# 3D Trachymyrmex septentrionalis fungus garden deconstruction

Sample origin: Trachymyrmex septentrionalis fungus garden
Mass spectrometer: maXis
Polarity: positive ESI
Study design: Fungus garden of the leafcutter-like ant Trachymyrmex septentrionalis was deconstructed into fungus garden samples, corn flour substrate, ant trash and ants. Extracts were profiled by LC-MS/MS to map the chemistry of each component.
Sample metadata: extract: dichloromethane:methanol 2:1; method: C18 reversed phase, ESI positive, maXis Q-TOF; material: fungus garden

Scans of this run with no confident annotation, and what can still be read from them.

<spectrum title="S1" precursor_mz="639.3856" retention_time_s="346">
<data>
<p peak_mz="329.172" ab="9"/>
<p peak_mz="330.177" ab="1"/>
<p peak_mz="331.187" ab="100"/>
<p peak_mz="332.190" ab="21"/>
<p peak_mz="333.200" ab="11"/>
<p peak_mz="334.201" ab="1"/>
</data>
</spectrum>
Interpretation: Candidate ion formulas, none certain: C31H60O11P+ (score 0.13, explains 100%). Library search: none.

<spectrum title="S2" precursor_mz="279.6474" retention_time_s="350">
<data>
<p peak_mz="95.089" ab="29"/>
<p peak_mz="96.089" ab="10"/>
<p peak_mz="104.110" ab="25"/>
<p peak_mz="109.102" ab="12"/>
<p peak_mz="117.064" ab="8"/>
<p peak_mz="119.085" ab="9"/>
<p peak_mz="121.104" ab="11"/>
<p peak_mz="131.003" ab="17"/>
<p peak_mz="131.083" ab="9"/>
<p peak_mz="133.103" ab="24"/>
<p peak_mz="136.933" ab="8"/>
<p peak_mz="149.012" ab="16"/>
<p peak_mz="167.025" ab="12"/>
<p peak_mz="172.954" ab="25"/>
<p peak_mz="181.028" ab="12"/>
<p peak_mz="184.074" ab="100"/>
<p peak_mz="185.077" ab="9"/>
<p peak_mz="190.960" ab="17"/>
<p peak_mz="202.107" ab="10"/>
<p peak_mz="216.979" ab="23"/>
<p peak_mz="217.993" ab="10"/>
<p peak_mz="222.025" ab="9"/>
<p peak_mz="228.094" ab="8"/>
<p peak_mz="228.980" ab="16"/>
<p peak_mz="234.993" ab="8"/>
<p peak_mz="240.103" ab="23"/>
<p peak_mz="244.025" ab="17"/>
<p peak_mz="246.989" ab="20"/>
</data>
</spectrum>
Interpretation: Formula: undetermined. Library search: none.

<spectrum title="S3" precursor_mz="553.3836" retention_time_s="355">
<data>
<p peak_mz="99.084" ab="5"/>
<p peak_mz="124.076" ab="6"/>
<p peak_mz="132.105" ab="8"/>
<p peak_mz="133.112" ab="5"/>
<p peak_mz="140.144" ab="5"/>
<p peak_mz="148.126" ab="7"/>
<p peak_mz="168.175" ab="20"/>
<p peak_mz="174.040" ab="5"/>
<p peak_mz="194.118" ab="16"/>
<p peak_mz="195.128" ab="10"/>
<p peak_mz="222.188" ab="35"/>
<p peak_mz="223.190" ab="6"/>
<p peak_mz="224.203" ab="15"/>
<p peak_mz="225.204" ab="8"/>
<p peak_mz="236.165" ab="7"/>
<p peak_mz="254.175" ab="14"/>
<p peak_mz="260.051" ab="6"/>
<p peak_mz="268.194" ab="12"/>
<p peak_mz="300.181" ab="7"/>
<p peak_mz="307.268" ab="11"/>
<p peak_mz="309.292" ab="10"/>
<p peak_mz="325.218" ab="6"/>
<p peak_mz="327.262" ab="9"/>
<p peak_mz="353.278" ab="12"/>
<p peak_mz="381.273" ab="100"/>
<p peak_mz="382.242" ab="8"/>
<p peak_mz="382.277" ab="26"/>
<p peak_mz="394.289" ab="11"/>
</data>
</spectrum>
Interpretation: Low-mass fragments fit 168.175 C11H22N+, 140.144 C9H18N+. Formula: undetermined. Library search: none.
